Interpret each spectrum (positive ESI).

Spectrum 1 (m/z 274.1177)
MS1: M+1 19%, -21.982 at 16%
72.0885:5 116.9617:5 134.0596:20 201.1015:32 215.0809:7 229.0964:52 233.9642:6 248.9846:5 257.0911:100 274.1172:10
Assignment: Tentatively NCc1ccc2c(c1)CN(C1CCC(=O)NC1=O)C2=O (C14H15N3O3, [M+H]+). Likely class: Carboxylic acids and derivatives. Estimated probability 0.52. Observed at 2.8 min. CE 35.
Possible structures for C14H15N3O3 [M+H]+ (probability): NCc1ccc2c(c1)CN(C1CCC(=O)NC1=O)C2=O, p=0.52; NC(=O)CN1C(=O)C2CCCN2C(=O)c2ccccc21, p=0.17; other, p=0.31
Peak assignments: 134.0596 C8H8NO+; 201.1015 C12H13N2O+; 215.0809 C12H11N2O2+; 229.0964 C13H13N2O2+; 257.0911 C14H13N2O3+; 274.1172 C14H16N3O3+ precursor

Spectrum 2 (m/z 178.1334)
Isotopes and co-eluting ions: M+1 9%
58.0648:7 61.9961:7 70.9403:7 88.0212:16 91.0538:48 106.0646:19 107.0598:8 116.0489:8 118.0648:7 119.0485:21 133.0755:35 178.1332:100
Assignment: [M+H]+ of C10H15N3; a weak lead is Bethanidine, CN=C(NC)NCc1ccccc1 or something close to it. Estimated probability 0.55. Observed at 2.8 min. CE 35.
Possible structures for C10H15N3 [M+H]+ (probability): Bethanidine, CN=C(NC)NCc1ccccc1, p=0.39; other, p=0.61
Peak assignments: 58.0648 C3H8N+; 91.0538 C7H7+; 106.0646 C7H8N+; 107.0598 C6H7N2+; 118.0648 C8H8N+; 133.0755 C8H9N2+; 178.1332 C10H16N3+ precursor

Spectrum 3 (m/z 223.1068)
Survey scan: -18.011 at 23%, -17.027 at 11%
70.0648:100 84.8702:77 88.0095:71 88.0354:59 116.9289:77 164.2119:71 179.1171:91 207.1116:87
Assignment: Best ion formula, uncertain: C11H15N2O3+. Some main peaks are unassigned, so the spectrum may be mixed. Observed at 2.8 min. CE 35.

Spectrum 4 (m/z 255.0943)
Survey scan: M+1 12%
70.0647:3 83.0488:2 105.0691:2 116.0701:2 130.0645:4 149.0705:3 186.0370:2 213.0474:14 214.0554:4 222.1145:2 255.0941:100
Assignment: Mass differences fit C3H6 to 213.0474. Tentative formulas, best first: C15H15N2S+ (67% of fragment height). If right, neutral C15H14N2S, [M+H]+. Under C15H15N2S+: peaks explained: 213.0474 C12H9N2S+, 186.0370 C11H8NS+, 130.0645 C9H8N+, 105.0691 C8H9+, 70.0647 C4H8N+. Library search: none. Observed at 2.8 min. CE 35.

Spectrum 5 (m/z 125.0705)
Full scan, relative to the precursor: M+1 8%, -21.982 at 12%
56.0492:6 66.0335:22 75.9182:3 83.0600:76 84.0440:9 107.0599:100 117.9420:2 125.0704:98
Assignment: Composition C6H9N2O+; not identified further. A better scan would help confirm this. Estimated probability 0.97. Observed at 2.8 min. CE 35.
Peak assignments: 56.0492 C3H6N+; 66.0335 C4H4N+; 83.0600 C4H7N2+; 84.0440 C4H6NO+; 107.0599 C6H7N2+; 125.0704 C6H9N2O+ precursor

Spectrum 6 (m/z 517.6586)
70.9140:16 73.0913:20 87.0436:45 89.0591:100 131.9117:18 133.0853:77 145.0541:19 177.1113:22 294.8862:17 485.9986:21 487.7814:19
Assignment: No formula scored well. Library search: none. Observed at 2.9 min. CE 35.

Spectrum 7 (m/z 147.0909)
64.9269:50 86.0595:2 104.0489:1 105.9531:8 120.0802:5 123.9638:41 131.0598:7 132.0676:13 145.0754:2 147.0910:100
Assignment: Reads as inorganic or metal-containing ion. Estimated probability 0.80. Observed at 2.9 min. CE 35.

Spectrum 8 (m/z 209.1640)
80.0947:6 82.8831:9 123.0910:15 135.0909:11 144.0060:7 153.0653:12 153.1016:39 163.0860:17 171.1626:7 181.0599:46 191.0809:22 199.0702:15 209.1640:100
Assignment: Composition C12H21N2O+; not identified further. Another ion of the same compound would help confirm this. The spectrum may be mixed. Observed at 2.9 min. CE 35.

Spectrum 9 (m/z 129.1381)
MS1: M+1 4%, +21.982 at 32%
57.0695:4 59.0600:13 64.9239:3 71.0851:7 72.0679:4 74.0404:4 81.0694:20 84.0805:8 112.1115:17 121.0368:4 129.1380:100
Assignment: Likely formula C7H16N2 ([M+H]+, ion C7H17N2+). Likely class: Organonitrogen compounds. Estimated probability 0.92. Observed at 2.9 min. CE 35.
Possible structures for C7H16N2 [M+H]+ (probability): N',4-dimethylpentanimidamide, CN=C(N)CCC(C)C, p=0.24; other, p=0.76
Peak assignments: 57.0695 C4H9+; 59.0600 C2H7N2+; 71.0851 C5H11+; 84.0805 C5H10N+; 112.1115 C7H14N+; 129.1380 C7H17N2+ precursor

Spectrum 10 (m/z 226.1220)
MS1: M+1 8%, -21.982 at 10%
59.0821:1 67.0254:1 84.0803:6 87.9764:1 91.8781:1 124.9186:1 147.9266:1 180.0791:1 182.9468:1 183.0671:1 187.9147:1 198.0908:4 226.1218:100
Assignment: Best ion formula, uncertain: C15H16NO+. Estimated probability 0.71. Observed at 3.0 min. CE 35.
Peak assignments: 84.0803 C5H10N+; 180.0791 C13H10N+; 183.0671 C12H9NO+•; 198.0908 C13H12NO+; 226.1218 C15H16NO+ precursor

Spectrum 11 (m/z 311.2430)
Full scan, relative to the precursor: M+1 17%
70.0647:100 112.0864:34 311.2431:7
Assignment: Best ion formula, uncertain: C16H31N4O2+. Another ion of the same compound would help confirm this. Estimated probability 0.56. Observed at 3.0 min. CE 35.
Peak assignments: 70.0647 C4H8N+; 112.0864 C5H10N3+; 311.2431 C16H31N4O2+ precursor

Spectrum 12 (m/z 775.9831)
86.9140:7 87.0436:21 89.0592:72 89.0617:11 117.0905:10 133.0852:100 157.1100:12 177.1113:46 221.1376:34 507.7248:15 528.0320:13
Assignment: No formula scored well. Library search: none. The spectrum may be mixed. Observed at 3.0 min. CE 35.

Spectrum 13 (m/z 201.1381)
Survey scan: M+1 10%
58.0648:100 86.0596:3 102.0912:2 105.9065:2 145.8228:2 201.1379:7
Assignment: Best ion formula, uncertain: C13H17N2+. Estimated probability 0.73. Observed at 3.1 min. CE 35.
Peak assignments: 58.0648 C3H8N+; 201.1379 C13H17N2+ precursor

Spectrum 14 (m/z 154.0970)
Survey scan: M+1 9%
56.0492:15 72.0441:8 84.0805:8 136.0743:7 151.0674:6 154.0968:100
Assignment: Likely formula C7H11N3O ([M+H]+, ion C7H12N3O+). Estimated probability 0.72. Observed at 3.1 min. CE 35.
Possible structures for C7H11N3O [M+H]+ (probability): 3-amino-6,7,8,8a-tetrahydro-5H-imidazo[1,5-a]pyridin-1-one, NC1=NC(=O)C2CCCCN12, p=0.16; 5-piperidin-4-yl-1,2,4-oxadiazole, c1noc(C2CCNCC2)n1, p=0.05; other, p=0.79
Peak assignments: 56.0492 C3H6N+; 72.0441 C3H6NO+; 84.0805 C5H10N+; 154.0968 C7H12N3O+ precursor

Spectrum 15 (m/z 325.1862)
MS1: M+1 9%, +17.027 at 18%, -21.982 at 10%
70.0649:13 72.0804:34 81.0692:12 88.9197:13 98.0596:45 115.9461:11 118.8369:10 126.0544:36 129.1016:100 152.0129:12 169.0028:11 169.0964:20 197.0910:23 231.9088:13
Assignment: Likely formula C15H24N4O4 ([M+H]+, ion C15H25N4O4+). Estimated probability 0.90. Observed at 3.1 min. CE 35.
Possible structures for C15H24N4O4 [M+H]+ (probability): CC(NC(=O)C1CCCN1C=O)C(=O)NCC(=O)N1CCCC1 (in silico), p=0.16; other, p=0.84
Peak assignments: 70.0649 C4H8N+; 72.0804 C4H10N+; 81.0692 C6H9+; 98.0596 C5H8NO+; 126.0544 C6H8NO2+; 129.1016 C6H13N2O+; 169.0964 C8H13N2O2+; 197.0910 C9H13N2O3+

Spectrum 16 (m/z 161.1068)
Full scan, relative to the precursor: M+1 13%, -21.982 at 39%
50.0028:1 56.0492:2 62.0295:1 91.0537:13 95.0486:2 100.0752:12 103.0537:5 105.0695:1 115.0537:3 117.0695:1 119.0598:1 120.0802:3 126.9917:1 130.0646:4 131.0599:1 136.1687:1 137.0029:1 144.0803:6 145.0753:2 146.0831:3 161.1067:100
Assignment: Likely formula C10H12N2 ([M+H]+, ion C10H13N2+). Estimated probability 0.71. Observed at 3.1 min. CE 35.
Peak assignments: 50.0028 C3N+; 56.0492 C3H6N+; 91.0537 C7H7+; 103.0537 C8H7+; 105.0695 C8H9+; 115.0537 C9H7+; 117.0695 C9H9+; 119.0598 C7H7N2+; 120.0802 C8H10N+; 130.0646 C9H8N+; 131.0599 C8H7N2+; 144.0803 C10H10N+; 145.0753 C9H9N2+; 146.0831 C9H10N2+•; 161.1067 C10H13N2+ precursor

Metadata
Species: Homo sapiens
MS platform: Obitrap ID-X Tribrid
Sample metadata: material: tibial bone; clinical group: deceased body donor; decomposition stage: Skeletonised; time: 219 days post-mortem; method: HILIC, positive ESI, metabolomics
Dataset: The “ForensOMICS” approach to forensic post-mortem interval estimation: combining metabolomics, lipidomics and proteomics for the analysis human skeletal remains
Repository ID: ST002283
